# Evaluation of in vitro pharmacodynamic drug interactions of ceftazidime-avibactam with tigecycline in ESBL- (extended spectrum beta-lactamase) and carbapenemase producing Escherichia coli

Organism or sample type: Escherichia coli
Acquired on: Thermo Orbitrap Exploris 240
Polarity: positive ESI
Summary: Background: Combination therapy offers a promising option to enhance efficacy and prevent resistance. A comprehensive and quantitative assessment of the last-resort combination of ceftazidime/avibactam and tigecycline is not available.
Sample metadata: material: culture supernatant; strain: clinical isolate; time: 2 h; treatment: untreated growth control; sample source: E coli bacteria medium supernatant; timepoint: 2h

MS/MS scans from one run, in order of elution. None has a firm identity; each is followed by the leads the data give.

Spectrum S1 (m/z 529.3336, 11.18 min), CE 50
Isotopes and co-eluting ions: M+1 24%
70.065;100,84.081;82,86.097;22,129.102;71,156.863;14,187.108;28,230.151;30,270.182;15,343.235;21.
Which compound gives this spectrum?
[M+H]+ of C24H44N6O7; a weak lead is CC(C)CC(N)C(=O)N1CCCC1C(=O)NC(CCCCN)C(=O)NC(C(=O)NC(C)C(=O)O)C(C)O or something close to it.
Peak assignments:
70.065 C4H8N+
84.081 C5H10N+
86.097 C5H12N+
129.102 C6H13N2O+
187.108 C8H15N2O3+
270.182 C13H24N3O3+

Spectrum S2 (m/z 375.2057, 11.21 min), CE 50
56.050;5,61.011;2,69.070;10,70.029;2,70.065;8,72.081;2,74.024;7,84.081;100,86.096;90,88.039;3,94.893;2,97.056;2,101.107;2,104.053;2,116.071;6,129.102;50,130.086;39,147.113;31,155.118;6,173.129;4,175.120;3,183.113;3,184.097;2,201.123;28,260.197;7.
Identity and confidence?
Likely formula C16H30N4O4S ([M+H]+, ion C16H31N4O4S+). A better scan would help confirm this. The spectrum may be mixed.
Peak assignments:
56.050 C3H6N+
69.070 C5H9+
70.065 C4H8N+
74.024 C2H4NO2+
84.081 C5H10N+
86.096 C5H12N+
116.071 C5H10NO2+
129.102 C6H13N2O+
130.086 C6H12NO2+
147.113 C6H15N2O2+
155.118 C8H15N2O+
173.129 C8H17N2O2+
201.123 C9H17N2O3+
260.197 C12H26N3O3+
Structure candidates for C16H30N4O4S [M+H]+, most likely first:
Met-Lys-Pro, CSCCC(N)C(=O)NC(CCCCN)C(=O)N1CCCC1C(=O)O, p=39%
none of these, p=61%

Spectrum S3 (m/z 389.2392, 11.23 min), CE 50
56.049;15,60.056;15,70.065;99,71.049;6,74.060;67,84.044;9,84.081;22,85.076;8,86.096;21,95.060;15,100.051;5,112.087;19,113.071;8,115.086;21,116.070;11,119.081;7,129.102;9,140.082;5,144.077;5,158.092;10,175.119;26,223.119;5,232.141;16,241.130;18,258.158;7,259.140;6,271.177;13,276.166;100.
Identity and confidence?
Likely formula C17H32N4O6 ([M+H]+, ion C17H33N4O6+). A better scan would help confirm this. The spectrum may be mixed.
Peak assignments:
56.049 C3H6N+
70.065 C4H8N+
71.049 C4H7O+
74.060 C3H8NO+
84.044 C4H6NO+
84.081 C5H10N+
85.076 C4H9N2+
86.096 C5H12N+
95.060 C5H7N2+
100.051 C3H6N3O+
112.087 C5H10N3+
113.071 C5H9N2O+
115.086 C5H11N2O+
116.070 C5H10NO2+
119.081 C4H11N2O2+
129.102 C6H13N2O+
140.082 C6H10N3O+
144.077 C5H10N3O2+
158.092 C6H12N3O2+
175.119 C6H15N4O2+
241.130 C10H17N4O3+
259.140 C10H19N4O4+
271.177 C12H23N4O3+
Structure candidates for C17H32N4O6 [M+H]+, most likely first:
Lys-Ile-Glu, CCC(C)C(NC(=O)C(N)CCCCN)C(=O)NC(CCC(=O)O)C(=O)O, p=27%
Lys-Leu-Glu, CC(C)CC(NC(=O)C(N)CCCCN)C(=O)NC(CCC(=O)O)C(=O)O, p=10%
none of these, p=63%

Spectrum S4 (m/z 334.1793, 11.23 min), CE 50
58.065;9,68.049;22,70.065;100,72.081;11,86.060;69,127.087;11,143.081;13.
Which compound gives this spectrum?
Formula candidates: C22H24NO2+ (81% of fragment height); C14H28N3O4S+ (91% of fragment height). The first would be C22H23NO2 as [M+H]+. If C22H24NO2+: main product ions: 86.060 C4H8NO+, 72.081 C4H10N+, 70.065 C4H8N+, 68.049 C4H6N+, 58.065 C3H8N+. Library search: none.

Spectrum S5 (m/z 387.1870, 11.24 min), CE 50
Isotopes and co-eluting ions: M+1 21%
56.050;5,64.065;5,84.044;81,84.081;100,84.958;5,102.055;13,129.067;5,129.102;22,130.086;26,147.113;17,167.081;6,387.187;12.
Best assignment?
Likely formula C16H28N4O8 ([M+H-H2O]+, ion C16H27N4O7+).
Peak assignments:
56.050 C3H6N+
84.044 C4H6NO+
84.081 C5H10N+
102.055 C4H8NO2+
129.067 C5H9N2O2+
129.102 C6H13N2O+
130.086 C6H12NO2+
147.113 C6H15N2O2+
167.081 C8H11N2O2+
387.187 C16H27N4O7+ precursor
Structure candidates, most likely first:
NCCCCC(NC(=O)C1CCC(=O)N1)C(=O)NC(CCC(=O)O)C(=O)O as [M+H]+ (in silico), p=7%
PyroGlu-Glu-Lys, NCCCCC(NC(=O)C(CCC(=O)O)NC(=O)C1CCC(=O)N1)C(=O)O as [M+H]+, p=4%
Glu-Lys-Glu, NCCCCC(NC(=O)C(N)CCC(=O)O)C(=O)NC(CCC(=O)O)C(=O)O as [M+H-H2O]+, p=3%
none of these, p=86%

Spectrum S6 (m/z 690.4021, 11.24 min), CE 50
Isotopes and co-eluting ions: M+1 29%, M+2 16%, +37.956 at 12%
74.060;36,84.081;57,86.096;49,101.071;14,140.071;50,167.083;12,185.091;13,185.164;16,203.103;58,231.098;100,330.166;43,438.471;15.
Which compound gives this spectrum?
Likely formula C30H55N7O11 ([M+H]+, ion C30H56N7O11+).
Peak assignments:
74.060 C3H8NO+
84.081 C5H10N+
86.096 C5H12N+
101.071 C4H9N2O+
140.071 C7H10NO2+
185.091 C6H11N5O2+•
185.164 C10H21N2O+
330.166 C14H24N3O6+

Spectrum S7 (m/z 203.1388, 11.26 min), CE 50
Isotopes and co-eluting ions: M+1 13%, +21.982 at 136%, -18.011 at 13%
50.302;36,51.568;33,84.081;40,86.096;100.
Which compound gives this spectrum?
Likely formula C9H18N2O3 ([M+H]+, ion C9H19N2O3+). A better scan would help confirm this.
Peak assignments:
84.081 C5H10N+
86.096 C5H12N+
Structure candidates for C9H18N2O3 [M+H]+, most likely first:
H-ile-ala-oh, CCC(C)C(N)C(=O)NC(C)C(=O)O, p=31%
none of these, p=69%

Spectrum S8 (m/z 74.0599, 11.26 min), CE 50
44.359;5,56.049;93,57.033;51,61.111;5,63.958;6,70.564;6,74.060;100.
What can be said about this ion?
Likely formula C3H7NO ([M+H]+, ion C3H8NO+).
Peak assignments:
56.049 C3H6N+ (loss of H2O)
57.033 C3H5O+ (loss of NH3)
74.060 C3H8NO+ precursor
Structure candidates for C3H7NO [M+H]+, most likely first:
2-aminoprop-2-en-1-ol, C=C(N)CO, p=28%
Propanamide, CCC(N)=O, p=13%
Aminoacetone, CC(=O)CN, p=10%
N-Methylacetamide, CNC(C)=O, p=8%
1-(methylideneamino)ethanol, C=NC(C)O, p=3%
none of these, p=38%

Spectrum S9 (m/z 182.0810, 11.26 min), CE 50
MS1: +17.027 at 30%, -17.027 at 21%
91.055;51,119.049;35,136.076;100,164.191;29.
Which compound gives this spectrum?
[M+H]+ of C9H11NO3; a weak lead is Tyrosine, NC(Cc1ccc(O)cc1)C(=O)O or something close to it.
Peak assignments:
91.055 C7H7+ (loss of C2H5NO3)
119.049 C8H7O+ (loss of CH5NO2)
136.076 C8H10NO+ (loss of CH2O2)
Structure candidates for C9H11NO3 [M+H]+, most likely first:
3-Hydroxyphenylalanine, NC(Cc1cccc(O)c1)C(=O)O, p=30%
o-Tyrosine, NC(Cc1ccccc1O)C(=O)O, p=4%
Tyrosine, NC(Cc1ccc(O)cc1)C(=O)O, p=3%
none of these, p=63%

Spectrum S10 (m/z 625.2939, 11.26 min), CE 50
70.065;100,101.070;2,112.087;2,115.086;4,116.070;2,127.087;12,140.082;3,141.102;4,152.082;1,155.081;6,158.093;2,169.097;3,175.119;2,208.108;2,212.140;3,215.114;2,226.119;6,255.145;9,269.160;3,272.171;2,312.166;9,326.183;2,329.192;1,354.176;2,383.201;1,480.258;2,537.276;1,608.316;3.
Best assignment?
By mass alone: 155.081 C7H11N2O2+, 127.087 C6H11N2O+, 70.065 C4H8N+. Commonly read as 70.065 (proline immonium), though other structures fit. Formula: undetermined. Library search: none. The spectrum may be mixed.

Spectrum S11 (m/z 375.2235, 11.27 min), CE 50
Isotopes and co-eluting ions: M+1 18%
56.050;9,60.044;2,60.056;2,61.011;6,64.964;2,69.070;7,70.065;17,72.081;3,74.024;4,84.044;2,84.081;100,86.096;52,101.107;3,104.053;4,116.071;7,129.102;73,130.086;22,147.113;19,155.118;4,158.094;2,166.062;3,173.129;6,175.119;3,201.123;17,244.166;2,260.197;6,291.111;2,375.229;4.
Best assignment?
[M+H]+ of C16H30N4O6; a weak lead is aspartylisoleucyllysine, CCC(C)C(NC(=O)C(N)CC(=O)O)C(=O)NC(CCCCN)C(=O)O or something close to it.
Peak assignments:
56.050 C3H6N+
69.070 C5H9+
70.065 C4H8N+
74.024 C2H4NO2+
84.081 C5H10N+
86.096 C5H12N+
116.071 C5H10NO2+
129.102 C6H13N2O+
130.086 C6H12NO2+
147.113 C6H15N2O2+
173.129 C8H17N2O2+
201.123 C9H17N2O3+
260.197 C12H26N3O3+
Structure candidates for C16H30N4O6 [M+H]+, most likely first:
aspartylleucyllysine, CC(C)CC(NC(=O)C(N)CC(=O)O)C(=O)NC(CCCCN)C(=O)O, p=10%
aspartylisoleucyllysine, CCC(C)C(NC(=O)C(N)CC(=O)O)C(=O)NC(CCCCN)C(=O)O, p=9%
none of these, p=81%

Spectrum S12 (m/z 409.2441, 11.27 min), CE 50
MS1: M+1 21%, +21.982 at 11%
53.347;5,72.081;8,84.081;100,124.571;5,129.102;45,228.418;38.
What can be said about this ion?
[M+H]+ of C20H32N4O5; a weak lead is Lys-Val-Tyr, CC(C)C(NC(=O)C(N)CCCCN)C(=O)NC(Cc1ccc(O)cc1)C(=O)O or something close to it.
Peak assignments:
72.081 C4H10N+
84.081 C5H10N+
129.102 C6H13N2O+
Structure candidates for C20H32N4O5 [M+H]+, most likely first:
Lys-Val-Tyr, CC(C)C(NC(=O)C(N)CCCCN)C(=O)NC(Cc1ccc(O)cc1)C(=O)O, p=69%
none of these, p=31%

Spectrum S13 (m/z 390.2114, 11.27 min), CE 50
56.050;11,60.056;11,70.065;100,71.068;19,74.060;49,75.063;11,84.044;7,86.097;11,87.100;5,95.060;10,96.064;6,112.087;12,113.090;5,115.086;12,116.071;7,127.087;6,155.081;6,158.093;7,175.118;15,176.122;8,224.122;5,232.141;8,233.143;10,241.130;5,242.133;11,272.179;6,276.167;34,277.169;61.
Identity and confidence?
By mass alone: 158.093 C6H12N3O2+, 155.081 C7H11N2O2+, 127.087 C6H11N2O+, 116.071 C5H10NO2+, 115.086 C5H11N2O+, 112.087 C5H10N3+, 95.060 C5H7N2+, 86.097 C5H12N+, 84.044 C4H6NO+, 74.060 C3H8NO+, 70.065 C4H8N+, 56.050 C3H6N+. Commonly read as 70.065 (proline immonium), though other structures fit. Formula: undetermined. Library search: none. The spectrum may be mixed.

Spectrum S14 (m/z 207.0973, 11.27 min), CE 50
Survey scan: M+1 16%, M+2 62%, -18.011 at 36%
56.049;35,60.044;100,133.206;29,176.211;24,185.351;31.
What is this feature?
Composition C7H15N2O5+; not identified further.
Peak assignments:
56.049 C3H6N+
60.044 C2H6NO+
Structure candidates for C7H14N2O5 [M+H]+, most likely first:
Serinylthreonine, CC(O)C(NC(=O)C(N)CO)C(=O)O, p=15%
2-amino-3-[(2S)-2-amino-3-hydroxypropanoyl]oxybutanoic acid, CC(OC(=O)C(N)CO)C(N)C(=O)O, p=5%
none of these, p=80%

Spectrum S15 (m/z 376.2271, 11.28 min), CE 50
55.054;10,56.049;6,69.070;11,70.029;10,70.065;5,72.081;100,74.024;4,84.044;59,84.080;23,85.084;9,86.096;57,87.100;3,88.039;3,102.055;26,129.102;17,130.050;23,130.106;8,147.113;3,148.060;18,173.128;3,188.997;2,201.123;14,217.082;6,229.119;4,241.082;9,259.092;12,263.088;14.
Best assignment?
[M+H]+ of C16H30N4O6; a weak lead is aspartylisoleucyllysine, CCC(C)C(NC(=O)C(N)CC(=O)O)C(=O)NC(CCCCN)C(=O)O or something close to it. What was isolated is the M+1 isotope of that ion. The spectrum may be mixed.

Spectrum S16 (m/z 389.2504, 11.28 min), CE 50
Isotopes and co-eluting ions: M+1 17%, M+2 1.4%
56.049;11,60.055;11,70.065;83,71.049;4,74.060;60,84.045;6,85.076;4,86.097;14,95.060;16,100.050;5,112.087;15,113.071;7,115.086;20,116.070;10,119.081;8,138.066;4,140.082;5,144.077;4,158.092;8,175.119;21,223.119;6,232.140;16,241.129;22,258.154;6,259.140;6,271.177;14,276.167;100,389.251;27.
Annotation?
[M+H]+ of C16H32N6O5; a weak lead is threonylisoleucylarginine, CCC(C)C(NC(=O)C(N)C(C)O)C(=O)NC(CCCN=C(N)N)C(=O)O or something close to it.
Peak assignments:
56.049 C3H6N+
70.065 C4H8N+
71.049 C4H7O+
74.060 C3H8NO+
84.045 C4H6NO+
85.076 C4H9N2+
86.097 C5H12N+
95.060 C5H7N2+
100.050 C3H6N3O+
112.087 C5H10N3+
113.071 C5H9N2O+
115.086 C5H11N2O+
116.070 C5H10NO2+
119.081 C4H11N2O2+
140.082 C6H10N3O+
144.077 C5H10N3O2+
158.092 C6H12N3O2+
175.119 C6H15N4O2+
232.140 C8H18N5O3+
241.129 C10H17N4O3+
259.140 C10H19N4O4+
271.177 C12H23N4O3+
276.167 C10H22N5O4+
389.251 C16H33N6O5+ precursor

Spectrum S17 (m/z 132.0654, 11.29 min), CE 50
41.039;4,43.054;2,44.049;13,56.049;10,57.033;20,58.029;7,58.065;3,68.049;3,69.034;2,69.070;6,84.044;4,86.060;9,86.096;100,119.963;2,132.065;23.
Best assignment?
Composition C5H10NO3+; not identified further. Some main peaks are unassigned, so the spectrum may be mixed. The spectrum may be mixed.

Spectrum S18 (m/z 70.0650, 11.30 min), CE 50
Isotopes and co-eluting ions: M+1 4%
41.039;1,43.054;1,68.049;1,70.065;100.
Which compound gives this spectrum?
Composition C4H8N+; not identified further. May be an in-source fragment.
Peak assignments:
41.039 C3H5+ (loss of CH3N)
43.054 C3H7+ (loss of HCN)
70.065 C4H8N+ precursor

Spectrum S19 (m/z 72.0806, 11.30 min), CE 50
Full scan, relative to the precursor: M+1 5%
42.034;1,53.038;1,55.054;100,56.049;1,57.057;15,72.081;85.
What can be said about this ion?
Composition C4H10N+; not identified further. May be an in-source fragment.
Peak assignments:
55.054 C4H7+ (loss of NH3)
72.081 C4H10N+ precursor
